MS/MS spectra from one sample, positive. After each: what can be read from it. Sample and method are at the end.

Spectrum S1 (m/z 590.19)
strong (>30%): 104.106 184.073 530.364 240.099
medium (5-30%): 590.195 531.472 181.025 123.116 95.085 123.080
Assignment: By mass alone: 123.116 C9H15+, 123.080 C8H11O+, 104.106 C5H14NO+, 95.085 C7H11+. Eluted at 40.5 min.

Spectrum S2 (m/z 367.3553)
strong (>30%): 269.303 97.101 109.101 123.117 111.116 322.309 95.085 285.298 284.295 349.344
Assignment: By mass alone: 123.117 C9H15+, 111.116 C8H15+, 109.101 C8H13+, 97.101 C7H13+, 95.085 C7H11+. Eluted at 40.6 min.

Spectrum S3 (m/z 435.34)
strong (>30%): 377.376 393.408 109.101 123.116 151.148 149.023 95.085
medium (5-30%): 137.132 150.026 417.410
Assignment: By mass alone: 151.148 C11H19+, 137.132 C10H17+, 123.116 C9H15+, 109.101 C8H13+, 95.085 C7H11+. Eluted at 40.7 min.

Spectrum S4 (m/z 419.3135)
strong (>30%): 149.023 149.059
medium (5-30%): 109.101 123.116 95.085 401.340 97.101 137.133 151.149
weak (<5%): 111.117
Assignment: By mass alone: 123.116 C9H15+, 109.101 C8H13+, 97.101 C7H13+, 95.085 C7H11+. Eluted at 41.4 min.

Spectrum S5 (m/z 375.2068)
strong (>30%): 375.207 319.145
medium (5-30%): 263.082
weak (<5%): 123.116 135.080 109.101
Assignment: Not annotated. Eluted at 41.4 min.

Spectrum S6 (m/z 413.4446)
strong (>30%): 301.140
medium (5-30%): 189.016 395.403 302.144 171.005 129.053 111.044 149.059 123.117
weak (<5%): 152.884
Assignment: By mass alone: 123.117 C9H15+, 111.044 C6H7O2+. Eluted at 41.6 min.

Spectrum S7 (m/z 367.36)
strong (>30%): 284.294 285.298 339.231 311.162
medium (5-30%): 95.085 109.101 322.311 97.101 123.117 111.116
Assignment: By mass alone: 123.117 C9H15+, 111.116 C8H15+, 109.101 C8H13+, 97.101 C7H13+, 95.085 C7H11+. Eluted at 41.7 min.

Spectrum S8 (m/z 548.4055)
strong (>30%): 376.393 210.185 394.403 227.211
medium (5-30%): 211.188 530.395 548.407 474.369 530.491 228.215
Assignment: Unassigned. Eluted at 41.8 min.

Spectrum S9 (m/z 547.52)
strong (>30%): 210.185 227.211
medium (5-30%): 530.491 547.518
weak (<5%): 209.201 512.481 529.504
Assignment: Unassigned. Eluted at 42.0 min.

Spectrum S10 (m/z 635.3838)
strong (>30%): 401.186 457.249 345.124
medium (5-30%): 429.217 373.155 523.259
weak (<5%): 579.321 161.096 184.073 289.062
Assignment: Not annotated. Eluted at 42.1 min.

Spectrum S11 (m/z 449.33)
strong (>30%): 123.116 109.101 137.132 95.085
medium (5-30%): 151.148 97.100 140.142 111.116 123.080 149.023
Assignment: By mass alone: 151.148 C11H19+, 140.142 C9H18N+, 137.132 C10H17+, 123.116 C9H15+, 123.080 C8H11O+, 111.116 C8H15+, 109.101 C8H13+, 97.100 C7H13+, 95.085 C7H11+. Eluted at 42.2 min.

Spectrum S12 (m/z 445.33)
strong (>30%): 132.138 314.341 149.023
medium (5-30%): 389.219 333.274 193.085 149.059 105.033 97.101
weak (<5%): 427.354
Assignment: By mass alone: 132.138 C7H18NO+, 97.101 C7H13+. Eluted at 42.7 min.

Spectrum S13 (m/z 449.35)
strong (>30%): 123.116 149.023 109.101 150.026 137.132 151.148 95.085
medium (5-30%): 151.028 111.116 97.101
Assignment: By mass alone: 151.148 C11H19+, 137.132 C10H17+, 123.116 C9H15+, 111.116 C8H15+, 109.101 C8H13+, 97.101 C7H13+, 95.085 C7H11+. Eluted at 43.2 min.

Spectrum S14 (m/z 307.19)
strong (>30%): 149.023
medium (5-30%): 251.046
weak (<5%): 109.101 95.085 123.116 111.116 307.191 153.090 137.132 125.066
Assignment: Unassigned. Eluted at 43.3 min.

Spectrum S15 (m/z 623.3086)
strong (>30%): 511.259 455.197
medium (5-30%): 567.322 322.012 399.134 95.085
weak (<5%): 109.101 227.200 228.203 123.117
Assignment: By mass alone: 95.085 C7H11+. Eluted at 43.3 min.

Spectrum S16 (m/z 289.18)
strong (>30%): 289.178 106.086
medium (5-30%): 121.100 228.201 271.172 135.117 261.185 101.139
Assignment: By mass alone: 135.117 C10H15+, 121.100 C9H13+. Eluted at 43.7 min.

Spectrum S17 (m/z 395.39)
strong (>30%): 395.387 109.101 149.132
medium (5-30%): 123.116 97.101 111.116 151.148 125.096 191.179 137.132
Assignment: By mass alone: 151.148 C11H19+, 149.132 C11H17+, 137.132 C10H17+, 125.096 C8H13O+, 123.116 C9H15+, 111.116 C8H15+, 109.101 C8H13+, 97.101 C7H13+. Eluted at 43.8 min.

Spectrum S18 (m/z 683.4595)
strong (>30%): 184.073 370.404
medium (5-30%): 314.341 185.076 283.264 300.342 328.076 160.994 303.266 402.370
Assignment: Not annotated. Eluted at 44.0 min.

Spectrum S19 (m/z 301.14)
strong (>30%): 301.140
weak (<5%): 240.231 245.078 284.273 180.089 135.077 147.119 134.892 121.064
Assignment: By mass alone: 121.064 C8H9O+. Eluted at 44.3 min.

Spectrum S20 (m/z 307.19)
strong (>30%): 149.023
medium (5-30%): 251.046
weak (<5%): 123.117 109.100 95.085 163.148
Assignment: No annotation. Eluted at 44.4 min.

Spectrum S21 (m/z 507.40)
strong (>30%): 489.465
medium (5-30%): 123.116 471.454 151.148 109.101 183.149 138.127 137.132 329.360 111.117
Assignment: By mass alone: 151.148 C11H19+, 138.127 C9H16N+, 137.132 C10H17+, 123.116 C9H15+, 111.117 C8H15+, 109.101 C8H13+. Eluted at 44.4 min.

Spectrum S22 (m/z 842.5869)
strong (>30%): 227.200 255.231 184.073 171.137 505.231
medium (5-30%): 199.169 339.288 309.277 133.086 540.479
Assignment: By mass alone: 133.086 C6H13O3+. Eluted at 44.9 min.

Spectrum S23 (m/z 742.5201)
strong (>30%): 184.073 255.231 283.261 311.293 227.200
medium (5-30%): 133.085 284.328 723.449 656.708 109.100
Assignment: No confident match or formula. Eluted at 44.9 min.

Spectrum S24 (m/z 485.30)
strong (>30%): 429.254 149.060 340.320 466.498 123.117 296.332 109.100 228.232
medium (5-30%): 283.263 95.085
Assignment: By mass alone: 123.117 C9H15+, 109.100 C8H13+, 95.085 C7H11+. Eluted at 45.2 min.

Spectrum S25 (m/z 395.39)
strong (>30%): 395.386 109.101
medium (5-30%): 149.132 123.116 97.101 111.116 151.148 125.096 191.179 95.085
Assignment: By mass alone: 151.148 C11H19+, 149.132 C11H17+, 125.096 C8H13O+, 123.116 C9H15+, 111.116 C8H15+, 109.101 C8H13+, 97.101 C7H13+, 95.085 C7H11+. Eluted at 45.2 min.

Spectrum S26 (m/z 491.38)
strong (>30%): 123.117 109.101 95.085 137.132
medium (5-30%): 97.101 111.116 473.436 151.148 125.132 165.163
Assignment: By mass alone: 165.163 C12H21+, 151.148 C11H19+, 137.132 C10H17+, 125.132 C9H17+, 123.117 C9H15+, 111.116 C8H15+, 109.101 C8H13+, 97.101 C7H13+, 95.085 C7H11+. Eluted at 45.4 min.

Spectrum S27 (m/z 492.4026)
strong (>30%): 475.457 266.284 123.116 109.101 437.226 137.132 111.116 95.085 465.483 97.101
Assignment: By mass alone: 137.132 C10H17+, 123.116 C9H15+, 111.116 C8H15+, 109.101 C8H13+, 97.101 C7H13+, 95.085 C7H11+. Eluted at 45.6 min.

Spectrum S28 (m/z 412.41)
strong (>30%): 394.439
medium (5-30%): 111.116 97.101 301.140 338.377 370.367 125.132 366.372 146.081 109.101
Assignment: By mass alone: 146.081 C6H12NO3+, 125.132 C9H17+, 111.116 C8H15+, 109.101 C8H13+, 97.101 C7H13+. Eluted at 45.8 min.

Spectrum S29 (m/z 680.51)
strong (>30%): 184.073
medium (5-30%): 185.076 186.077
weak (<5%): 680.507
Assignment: Ion formula probably C36H73NO8P+. The selected precursor is its M+2 isotope peak. Estimated probability 0.53. Eluted at 45.9 min.

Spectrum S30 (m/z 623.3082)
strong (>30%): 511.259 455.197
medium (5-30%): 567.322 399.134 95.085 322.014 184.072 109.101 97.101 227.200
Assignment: By mass alone: 109.101 C8H13+, 97.101 C7H13+, 95.085 C7H11+. Eluted at 45.9 min.

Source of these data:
Source: Homo sapiens
Instrument: LTQ Orbitrap Velos
Run details: treatment: icMERS-CoV infection; time: 12 h; extract: MPLEx chloroform phase (lipids); method: lipidomics, positive mode, HSS T3 column, LTQ Orbitrap Velos; material: primary human microvascular endothelial cells
Dataset: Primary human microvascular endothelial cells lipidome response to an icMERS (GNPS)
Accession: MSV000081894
